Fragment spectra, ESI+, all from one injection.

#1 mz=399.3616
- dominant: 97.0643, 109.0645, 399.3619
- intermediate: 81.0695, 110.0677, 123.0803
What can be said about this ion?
[M+H]+ of C28H46O; a weak lead is CCC(C)CCCC(C)C1CCC2C3CCC4=CC(=O)CCC4(C)C3CCC12C or something close to it. Class: Steroids and steroid derivatives. (p = 0.50). It comes off at 1287 s.
Ranked candidates for C28H46O [M+H]+: campest-4-en-3-one, CC(C)C(C)CCC(C)C1CCC2C3CCC4=CC(=O)CCC4(C)C3CCC12C (0.30); CCC(C)CCCC(C)C1CCC2C3CCC4=CC(=O)CCC4(C)C3CCC12C (0.07); CCC(CCCC1CCC2C3CCC4=CC(=O)CCC4(C)C3CCC12C)C(C)C (0.04); CC(C)CCCC(C)C1CCC2C3C(C)CC4=CC(=O)CCC4(C)C3CCC12C (0.03); none of these (0.56)
Fragment ions: 399.3619 = C28H47O+ precursor; 123.0803 = C8H11O+; 109.0645 = C7H9O+; 97.0643 = C6H9O+; 81.0695 = C6H9+

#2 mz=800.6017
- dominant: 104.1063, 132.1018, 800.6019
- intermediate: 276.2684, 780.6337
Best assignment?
Ion formula probably C48H82NO8+. It comes off at 1401 s.
Fragment ions: 800.6019 = C48H82NO8+ precursor; 276.2684 = C19H34N+; 132.1018 = C6H14NO2+; 104.1063 = C5H14NO+

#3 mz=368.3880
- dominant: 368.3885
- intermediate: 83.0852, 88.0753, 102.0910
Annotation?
Ion formula probably C24H50NO+. (p = 0.72). It comes off at 1289 s.
Ranked candidates for C24H49NO [M+H]+: 4-icosylmorpholine, CCCCCCCCCCCCCCCCCCCCN1CCOCC1 (0.24); none of these (0.76)
Fragment ions: 368.3885 = C24H50NO+ precursor; 102.0910 = C5H12NO+; 88.0753 = C4H10NO+; 83.0852 = C6H11+

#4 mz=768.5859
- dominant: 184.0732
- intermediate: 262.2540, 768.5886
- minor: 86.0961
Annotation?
Ion formula probably C44H83NO7P+. (p = 0.82). It comes off at 1305 s.
Fragment ions: 768.5886 = C44H83NO7P+ precursor; 262.2540 = C18H32N+; 184.0732 = C5H15NO4P+; 86.0961 = C5H12N+

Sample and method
Organism or sample type: Montastraea cavernosa
Instrument: impact II
Preparation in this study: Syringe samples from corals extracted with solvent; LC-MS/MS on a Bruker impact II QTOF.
Material: coral syringe sample
Treatment: control paste
Project: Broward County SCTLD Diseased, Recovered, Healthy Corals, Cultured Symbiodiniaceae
